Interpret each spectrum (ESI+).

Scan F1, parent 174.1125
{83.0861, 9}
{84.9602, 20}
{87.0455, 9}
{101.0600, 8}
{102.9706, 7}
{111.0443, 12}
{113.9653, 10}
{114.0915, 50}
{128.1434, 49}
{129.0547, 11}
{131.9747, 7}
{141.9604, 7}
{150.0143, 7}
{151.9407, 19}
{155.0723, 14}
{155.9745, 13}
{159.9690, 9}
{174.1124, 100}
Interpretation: Best ion formula, uncertain: C8H16NO3+. It comes off at 665 s.

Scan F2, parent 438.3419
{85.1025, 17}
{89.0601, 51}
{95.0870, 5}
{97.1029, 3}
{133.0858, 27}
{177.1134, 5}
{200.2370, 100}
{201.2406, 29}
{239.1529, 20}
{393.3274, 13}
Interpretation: By mass alone: 89.0601 C4H9O2+, 85.1025 C6H13+. Possible markers: 89.0601 (polyethylene glycol unit). Ranked ion formulas (unconfirmed): C22H48NO7+ 0.34. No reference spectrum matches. It comes off at 538 s.

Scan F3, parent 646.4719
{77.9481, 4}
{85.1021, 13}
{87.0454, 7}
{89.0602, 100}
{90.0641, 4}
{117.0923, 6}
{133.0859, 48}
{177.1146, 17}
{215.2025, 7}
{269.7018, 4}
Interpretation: [M+NH4]+ of C31H64O12; best candidate, uncertain: CCCCCCCCCOCCOCCOCCOCCOCCOCCOCCOCCOCCOCCOCCO. Class: Organooxygen compounds. Confidence 0.67. It comes off at 342 s.
Ranked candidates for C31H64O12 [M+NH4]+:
  CCCCCCCCCOCCOCCOCCOCCOCCOCCOCCOCCOCCOCCOCCO, p=0.67
  other, p=0.33
Peak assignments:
  85.1021 = C6H13+
  87.0454 = C4H7O2+
  89.0602 = C4H9O2+
  117.0923 = C6H13O2+
  133.0859 = C6H13O3+
  177.1146 = C8H17O4+
  215.2025 = C13H27O2+

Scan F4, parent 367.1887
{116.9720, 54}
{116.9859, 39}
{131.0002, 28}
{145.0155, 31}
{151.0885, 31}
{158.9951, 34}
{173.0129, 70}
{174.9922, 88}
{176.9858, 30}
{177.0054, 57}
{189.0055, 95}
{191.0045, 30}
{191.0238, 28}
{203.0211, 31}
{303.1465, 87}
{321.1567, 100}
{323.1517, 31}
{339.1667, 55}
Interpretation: Formula: undetermined. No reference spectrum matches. It comes off at 451 s.

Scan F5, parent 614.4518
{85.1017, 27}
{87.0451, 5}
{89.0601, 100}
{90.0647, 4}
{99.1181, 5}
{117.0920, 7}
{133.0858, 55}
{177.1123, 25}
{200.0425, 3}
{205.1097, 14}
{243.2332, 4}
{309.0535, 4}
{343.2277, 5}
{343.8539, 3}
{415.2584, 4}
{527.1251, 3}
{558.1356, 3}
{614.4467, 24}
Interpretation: Ion C30H64NO11+, likely [M+NH4]+ of C30H60O11; structure open. A better scan would help confirm this. Confidence 0.86. It comes off at 422 s.
Ranked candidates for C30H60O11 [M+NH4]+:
  CCCCCCCCCCCOCCOCCOCCOCCOCCOCCOCCOCCOCCC(=O)O (in silico), p=0.09
  CCCCCCCCCCCC(=O)OCCOCCOCCOCCOCCOCCOCCOCCOCCO, p=0.05
  CCCCCCCCCCCOCCOCCOCCOCCOCCOCCOCCOCCOCC(=O)OC (in silico), p=0.05
  other, p=0.81
Peak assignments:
  85.1017 = C6H13+
  87.0451 = C4H7O2+
  89.0601 = C4H9O2+
  99.1181 = C7H15+
  117.0920 = C6H13O2+
  133.0858 = C6H13O3+
  177.1123 = C8H17O4+
  205.1097 = C9H17O5+
  415.2584 = C18H39O10+
  614.4467 = C30H64NO11+ precursor

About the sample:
Mass spectrometer: Q Exactive
Preparation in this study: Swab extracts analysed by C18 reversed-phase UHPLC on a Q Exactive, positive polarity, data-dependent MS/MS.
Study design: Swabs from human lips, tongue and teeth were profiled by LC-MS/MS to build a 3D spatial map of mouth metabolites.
Method: C18 RP-UHPLC, Q Exactive, positive mode
Run type: standard
Data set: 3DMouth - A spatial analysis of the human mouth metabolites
